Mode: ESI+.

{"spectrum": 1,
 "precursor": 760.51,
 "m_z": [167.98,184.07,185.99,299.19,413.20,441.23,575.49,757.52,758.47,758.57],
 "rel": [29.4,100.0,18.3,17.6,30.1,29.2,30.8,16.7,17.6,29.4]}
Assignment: Best ion formula, uncertain: C40H75NO10P+. RT 9.3 min.

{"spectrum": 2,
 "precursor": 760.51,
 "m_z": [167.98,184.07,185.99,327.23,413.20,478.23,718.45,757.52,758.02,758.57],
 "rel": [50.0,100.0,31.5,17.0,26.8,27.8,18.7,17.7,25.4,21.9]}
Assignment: Best ion formula, uncertain: C40H75NO10P+. RT 9.4 min.

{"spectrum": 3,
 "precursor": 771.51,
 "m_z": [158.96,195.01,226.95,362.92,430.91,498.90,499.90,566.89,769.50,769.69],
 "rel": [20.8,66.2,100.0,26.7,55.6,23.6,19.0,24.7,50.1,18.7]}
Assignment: Best ion formula, uncertain: C40H77NaO10P+. RT 11.9 min.

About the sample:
Source: Pseudomonas
Mass spectrometer: maXis
Preparation in this study: Bacterial cultures extracted with ethyl acetate or methanol; LC-MS on a maXis qTOF.
Extract: ethyl acetate
Study: Pseudomonas Isolates HumanLung CF
